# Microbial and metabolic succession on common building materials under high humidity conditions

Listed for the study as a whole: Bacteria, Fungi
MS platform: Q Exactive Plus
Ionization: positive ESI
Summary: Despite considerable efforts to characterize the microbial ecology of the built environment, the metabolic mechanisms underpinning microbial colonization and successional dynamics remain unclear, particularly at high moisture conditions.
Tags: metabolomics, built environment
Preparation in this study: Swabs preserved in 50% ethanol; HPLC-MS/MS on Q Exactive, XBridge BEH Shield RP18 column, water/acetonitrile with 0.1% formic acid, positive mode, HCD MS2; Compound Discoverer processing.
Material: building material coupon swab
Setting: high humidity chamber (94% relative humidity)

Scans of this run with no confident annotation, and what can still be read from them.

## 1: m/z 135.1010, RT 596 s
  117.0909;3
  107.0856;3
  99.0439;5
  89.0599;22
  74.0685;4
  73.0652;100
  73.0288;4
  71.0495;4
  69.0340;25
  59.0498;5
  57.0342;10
[M+H]+ of C6H14O3, probably 2-(2-Ethoxyethoxy)ethanol, CCOCCOCCO. Likely class: Organooxygen compounds.
Fragment ions: 89.0599 C4H9O2+ (loss of C2H6O); 73.0652 C4H9O+ (piece *CCOCC); 69.0340 C4H5O+ (loss of C2H10O2); 59.0498 C3H7O+ (loss of C3H8O2); 57.0342 C3H5O+ (loss of C3H10O2)
Structure candidates for C6H14O3 [M+H]+, most likely first: 2-(2-Ethoxyethoxy)ethanol, CCOCCOCCO (77%); something else (23%)

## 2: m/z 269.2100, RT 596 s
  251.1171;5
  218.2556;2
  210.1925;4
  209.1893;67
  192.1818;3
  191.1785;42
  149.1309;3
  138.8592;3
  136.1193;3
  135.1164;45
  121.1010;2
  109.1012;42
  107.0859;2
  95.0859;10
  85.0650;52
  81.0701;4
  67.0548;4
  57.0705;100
Ion C16H29O3+, likely [M+H]+ of C16H28O3; structure open.
Fragment ions: 209.1893 C14H25O+ (loss of C2H4O2); 191.1785 C14H23+ (loss of C2H6O3); 135.1164 C10H15+ (loss of C6H14O3); 109.1012 C8H13+ (loss of C8H16O3); 95.0859 C7H11+ (loss of C9H18O3); 85.0650 C5H9O+ (loss of C11H20O2); 81.0701 C6H9+ (loss of C10H20O3); 67.0548 C5H7+; 57.0705 C4H9+

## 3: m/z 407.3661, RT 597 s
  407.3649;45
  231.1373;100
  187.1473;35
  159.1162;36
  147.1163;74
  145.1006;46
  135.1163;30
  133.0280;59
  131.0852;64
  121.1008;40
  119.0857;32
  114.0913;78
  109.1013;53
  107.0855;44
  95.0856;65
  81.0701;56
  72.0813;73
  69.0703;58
By mass alone: 159.1162 C12H15+, 147.1163 C11H15+, 145.1006 C11H13+, 135.1163 C10H15+, 131.0852 C10H11+, 121.1008 C9H13+, 119.0857 C9H11+, 114.0913 C6H12NO+, 109.1013 C8H13+, 107.0855 C8H11+, 95.0856 C7H11+, 81.0701 C6H9+, 72.0813 C4H10N+, 69.0703 C5H9+. No formula scored well. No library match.

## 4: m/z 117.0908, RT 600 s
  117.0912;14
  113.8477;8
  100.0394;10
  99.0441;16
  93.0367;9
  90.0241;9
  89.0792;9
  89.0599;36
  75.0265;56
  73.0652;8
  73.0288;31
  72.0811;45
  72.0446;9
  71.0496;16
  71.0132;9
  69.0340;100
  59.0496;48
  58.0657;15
Ion C6H13O2+, likely [M+H]+ of C6H12O2; structure open.
Fragment ions: 117.0912 precursor; 89.0599 C4H9O2+ (loss of C2H4); 73.0652 C4H9O+ (loss of C2H4O); 73.0288 C3H5O2+ (loss of C3H8); 71.0496 C4H7O+ (loss of C2H6O); 69.0340 C4H5O+ (loss of C2H8O); 59.0496 C3H7O+ (loss of C3H6O)

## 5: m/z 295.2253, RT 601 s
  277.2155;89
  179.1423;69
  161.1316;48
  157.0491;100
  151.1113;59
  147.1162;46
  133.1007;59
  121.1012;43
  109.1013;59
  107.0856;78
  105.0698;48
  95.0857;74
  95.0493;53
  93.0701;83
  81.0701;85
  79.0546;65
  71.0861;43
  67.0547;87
Ion C18H31O3+, likely [M+H]+ of C18H30O3; structure open. Likely class: Fatty Acyls.
Fragment ions: 277.2155 C18H29O2+ (loss of H2O); 179.1423 C12H19O+ (loss of C6H12O2); 161.1316 C12H17+ (loss of C6H14O3); 151.1113 C10H15O+ (loss of C8H16O2); 147.1162 C11H15+ (loss of C7H16O3); 133.1007 C10H13+ (loss of C8H18O3); 121.1012 C9H13+ (loss of C9H18O3); 109.1013 C8H13+ (loss of C10H18O3); 107.0856 C8H11+ (loss of C10H20O3); 105.0698 C8H9+ (loss of C10H22O3); 95.0857 C7H11+; 95.0493 C6H7O+; 93.0701 C7H9+; 81.0701 C6H9+; 79.0546 C6H7+; 71.0861 C5H11+; 67.0547 C5H7+

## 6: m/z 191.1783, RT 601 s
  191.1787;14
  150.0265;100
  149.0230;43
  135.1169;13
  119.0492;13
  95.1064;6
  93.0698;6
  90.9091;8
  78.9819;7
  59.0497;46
Ion formula probably C14H23+. Another ion of the same compound would help confirm this. Some main peaks are unassigned, so the spectrum may be mixed.

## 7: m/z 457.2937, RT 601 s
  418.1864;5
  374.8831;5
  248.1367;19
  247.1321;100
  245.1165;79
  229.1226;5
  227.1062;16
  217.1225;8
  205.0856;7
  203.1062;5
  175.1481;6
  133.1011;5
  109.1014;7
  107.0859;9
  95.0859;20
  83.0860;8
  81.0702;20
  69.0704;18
Ion C28H41O5+, likely [M+H]+ of C28H40O5; structure open. Likely class: Naphthopyrans. This scan alone may not settle the call.
Fragment ions: 247.1321 C15H19O3+; 245.1165 C15H17O3+; 229.1226 C15H17O2+; 227.1062 C15H15O2+; 217.1225 C14H17O2+; 205.0856 C12H13O3+; 203.1062 C13H15O2+; 175.1481 C13H19+; 133.1011 C10H13+; 109.1014 C8H13+; 107.0859 C8H11+; 95.0859 C7H11+; 83.0860 C6H11+; 81.0702 C6H9+; 69.0704 C5H9+
Structure candidates for C28H40O5 [M+H]+, most likely first: Aszonapyrone A, C=C1CCC2C(C)(CCC3C(C)(C)C(OC(C)=O)CCC32C)C1Cc1c(O)cc(C)oc1=O (24%); Chevalone C, CC(=O)OC1CCC2(C)C(CCC3(C)C4Cc5c(oc(C)cc5=O)OC4(C)CCC32)C1(C)C (17%); Chevalone B, CC(=O)OC1CCC2(C)C(CCC3(C)C4Cc5c(cc(C)oc5=O)OC4(C)CCC32)C1(C)C (10%); Sartorypyrone A, C=C1CCC(OC(C)=O)C(C)(C)C1CCC(C)=CCCC(C)=CCc1c(O)cc(C)oc1=O (6%); sartorypyrone G, C=C1CCC2C(C)(C)C(OC(C)=O)CCC2(C)C1CCC(C)=CCc1c(O)cc(C)oc1=O (4%); something else (39%)

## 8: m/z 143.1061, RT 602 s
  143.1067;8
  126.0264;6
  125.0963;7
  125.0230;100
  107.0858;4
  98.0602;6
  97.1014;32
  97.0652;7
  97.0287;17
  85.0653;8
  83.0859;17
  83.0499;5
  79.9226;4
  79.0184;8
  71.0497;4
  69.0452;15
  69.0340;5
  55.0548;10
Ion C8H15O2+, likely [M+H]+ of C8H14O2; structure open.

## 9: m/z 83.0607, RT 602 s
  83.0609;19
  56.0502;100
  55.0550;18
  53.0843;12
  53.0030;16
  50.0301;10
Ion C4H7N2+, likely [M+H]+ of C4H6N2; structure open.
Fragment ions: 83.0609 precursor; 56.0502 C3H6N+ (loss of HCN)
Structure candidates for C4H6N2 [M+H]+, most likely first: Fomepizole, Cc1cn[nH]c1 (23%); 4-methylimidazole, Cc1cnc[nH]1 (6%); 1-Methylimidazole, Cn1ccnc1 (5%); 2-Methylimidazole, Cc1ncc[nH]1 (4%); something else (62%)

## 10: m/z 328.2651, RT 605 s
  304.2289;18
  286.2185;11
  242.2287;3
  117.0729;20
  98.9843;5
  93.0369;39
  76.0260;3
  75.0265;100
Neutral losses: C3H6 to 286.2185. Tentative formulas, best first: C19H38NOS+, score 0.47. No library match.

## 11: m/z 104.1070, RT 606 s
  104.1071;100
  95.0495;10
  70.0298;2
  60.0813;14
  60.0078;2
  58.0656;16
[M]+ of C5H14NO; a weak lead is Choline, C[N+](C)(C)CCO or something close to it. Likely class: Organonitrogen compounds.
Fragment ions: 104.1071 precursor; 60.0813 C3H10N+ (loss of C2H4O); 58.0656 C3H8N+ (loss of C2H6O)
Structure candidates for C5H14NO [M]+, most likely first: Choline, C[N+](C)(C)CCO (49%); something else (51%)

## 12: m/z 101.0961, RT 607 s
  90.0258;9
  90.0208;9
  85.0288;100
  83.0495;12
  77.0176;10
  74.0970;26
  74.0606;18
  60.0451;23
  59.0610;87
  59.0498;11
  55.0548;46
Ion formula probably C6H13O+. Some main peaks are unassigned, so the spectrum may be mixed.

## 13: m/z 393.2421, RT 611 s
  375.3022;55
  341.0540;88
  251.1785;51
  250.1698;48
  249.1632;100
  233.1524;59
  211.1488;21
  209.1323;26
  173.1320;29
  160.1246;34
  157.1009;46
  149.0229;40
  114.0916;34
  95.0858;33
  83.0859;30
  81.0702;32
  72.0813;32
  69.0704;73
By mass alone: 173.1320 C13H17+, 157.1009 C12H13+, 114.0916 C6H12NO+, 95.0858 C7H11+, 83.0859 C6H11+, 81.0702 C6H9+, 72.0813 C4H10N+, 69.0704 C5H9+. No formula scored well. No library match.

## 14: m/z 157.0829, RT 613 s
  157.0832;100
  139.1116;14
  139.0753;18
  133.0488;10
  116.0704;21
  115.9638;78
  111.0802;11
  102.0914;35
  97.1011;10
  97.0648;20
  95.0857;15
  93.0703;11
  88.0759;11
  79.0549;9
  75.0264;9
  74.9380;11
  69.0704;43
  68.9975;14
Ion formula probably C6H14NaO3+. Another ion of the same compound would help confirm this. Some main peaks are unassigned, so the spectrum may be mixed.

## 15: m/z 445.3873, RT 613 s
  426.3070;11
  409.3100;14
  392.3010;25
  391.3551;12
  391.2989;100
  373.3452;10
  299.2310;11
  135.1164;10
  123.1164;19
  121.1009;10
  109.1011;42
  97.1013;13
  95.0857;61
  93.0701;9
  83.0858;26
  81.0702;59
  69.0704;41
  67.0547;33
Ion C26H53O5+, likely [M+H]+ of C26H52O5; structure open.
Fragment ions: 391.3551 C26H47O2+ (loss of 3 H2O); 373.3452 C26H45O+ (loss of H8O4); 135.1164 C10H15+; 123.1164 C9H15+; 121.1009 C9H13+; 109.1011 C8H13+; 97.1013 C7H13+; 95.0857 C7H11+; 93.0701 C7H9+; 83.0858 C6H11+; 81.0702 C6H9+; 69.0704 C5H9+; 67.0547 C5H7+

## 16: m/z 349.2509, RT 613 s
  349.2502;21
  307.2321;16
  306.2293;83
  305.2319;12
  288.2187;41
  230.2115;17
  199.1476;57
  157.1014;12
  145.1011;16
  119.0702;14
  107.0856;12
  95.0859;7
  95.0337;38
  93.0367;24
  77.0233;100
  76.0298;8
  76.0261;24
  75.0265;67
Ion formula probably C25H33O+. This scan alone may not settle the call. Some main peaks are unassigned, so the spectrum may be mixed.

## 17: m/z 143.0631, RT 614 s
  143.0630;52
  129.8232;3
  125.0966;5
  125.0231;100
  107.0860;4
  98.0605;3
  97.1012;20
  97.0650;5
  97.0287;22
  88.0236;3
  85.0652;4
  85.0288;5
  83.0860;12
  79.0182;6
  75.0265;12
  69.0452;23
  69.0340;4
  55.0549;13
Ion formula probably C6H11N2S+. The call may need more than this one scan.

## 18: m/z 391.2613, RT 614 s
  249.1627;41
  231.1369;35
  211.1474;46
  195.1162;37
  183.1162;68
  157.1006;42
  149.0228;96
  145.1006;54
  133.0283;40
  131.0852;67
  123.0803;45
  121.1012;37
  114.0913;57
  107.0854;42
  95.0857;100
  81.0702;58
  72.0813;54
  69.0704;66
By mass alone: 157.1006 C12H13+, 145.1006 C11H13+, 131.0852 C10H11+, 123.0803 C8H11O+, 121.1012 C9H13+, 114.0913 C6H12NO+, 107.0854 C8H11+, 95.0857 C7H11+, 81.0702 C6H9+, 72.0813 C4H10N+, 69.0704 C5H9+. Tentative formulas, best first: C19H39N2O4S+, score 0.25. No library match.

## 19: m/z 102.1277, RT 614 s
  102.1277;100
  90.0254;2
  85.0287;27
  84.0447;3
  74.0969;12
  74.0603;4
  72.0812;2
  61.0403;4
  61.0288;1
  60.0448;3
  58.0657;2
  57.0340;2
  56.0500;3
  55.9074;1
Composition C6H16N+; not identified further.

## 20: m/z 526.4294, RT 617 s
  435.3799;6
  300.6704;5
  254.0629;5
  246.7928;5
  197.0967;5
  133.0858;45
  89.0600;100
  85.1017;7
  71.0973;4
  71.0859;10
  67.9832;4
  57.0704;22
[M+NH4]+ of C27H56O8; a weak lead is CCCCCCCCCCCCCOCCOCCOCCOCCOCCOCCOCCO or something close to it. Likely class: Organooxygen compounds.
Fragment ions: 85.1017 C6H13+; 71.0859 C5H11+; 57.0704 C4H9+
Structure candidates for C27H56O8 [M+NH4]+, most likely first: CCCCCCCCCCCCCOCCOCCOCCOCCOCCOCCOCCO (68%); CC(C)CCCCCCCCCCOCCOCCOCCOCCOCCOCCOCCO (4%); something else (28%)

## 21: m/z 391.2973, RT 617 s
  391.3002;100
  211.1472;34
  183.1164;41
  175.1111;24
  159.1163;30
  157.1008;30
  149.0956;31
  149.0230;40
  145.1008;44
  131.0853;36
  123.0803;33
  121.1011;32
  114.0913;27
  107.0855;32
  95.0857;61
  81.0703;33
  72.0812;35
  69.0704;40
Ion formula probably C28H39O+. Another ion of the same compound would help confirm this.
Fragment ions: 391.3002 precursor; 211.1472 C16H19+ (loss of C12H20O); 183.1164 C14H15+; 175.1111 C12H15O+; 159.1163 C12H15+; 157.1008 C12H13+; 149.0956 C10H13O+; 145.1008 C11H13+; 131.0853 C10H11+; 123.0803 C8H11O+; 121.1011 C9H13+; 107.0855 C8H11+; 95.0857 C7H11+; 81.0703 C6H9+; 69.0704 C5H9+

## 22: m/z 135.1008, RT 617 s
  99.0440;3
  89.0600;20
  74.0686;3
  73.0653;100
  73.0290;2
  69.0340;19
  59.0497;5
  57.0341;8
[M+H]+ of C6H14O3, probably 2-(2-Ethoxyethoxy)ethanol, CCOCCOCCO. Likely class: Organooxygen compounds.
Fragment ions: 89.0600 C4H9O2+ (loss of C2H6O); 73.0653 C4H9O+ (piece *CCOCC); 69.0340 C4H5O+ (loss of C2H10O2); 59.0497 C3H7O+ (loss of C3H8O2); 57.0341 C3H5O+ (loss of C3H10O2)
Structure candidates for C6H14O3 [M+H]+, most likely first: 2-(2-Ethoxyethoxy)ethanol, CCOCCOCCO (77%); something else (23%)

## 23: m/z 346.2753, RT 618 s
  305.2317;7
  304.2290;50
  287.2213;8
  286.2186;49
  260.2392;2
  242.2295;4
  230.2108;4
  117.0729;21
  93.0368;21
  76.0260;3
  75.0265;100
Neutral losses: C3H6 to 304.2290. Tentative formulas, best first: C19H40NO2S+, score 0.12. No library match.

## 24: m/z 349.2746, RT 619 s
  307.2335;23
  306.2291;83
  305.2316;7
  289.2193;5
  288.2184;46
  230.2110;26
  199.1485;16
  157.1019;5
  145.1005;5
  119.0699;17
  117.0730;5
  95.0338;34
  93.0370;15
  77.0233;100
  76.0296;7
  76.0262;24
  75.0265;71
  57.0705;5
By mass alone: 145.1005 C11H13+, 119.0699 C5H11O3+, 77.0233 C2H5O3+. No formula scored well. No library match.

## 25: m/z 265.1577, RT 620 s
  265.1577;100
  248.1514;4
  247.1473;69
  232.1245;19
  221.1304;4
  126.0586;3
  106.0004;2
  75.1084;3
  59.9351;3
Ion formula probably C19H21O+.
Fragment ions: 265.1577 precursor; 247.1473 C19H19+ (loss of H2O); 232.1245 C18H16+•
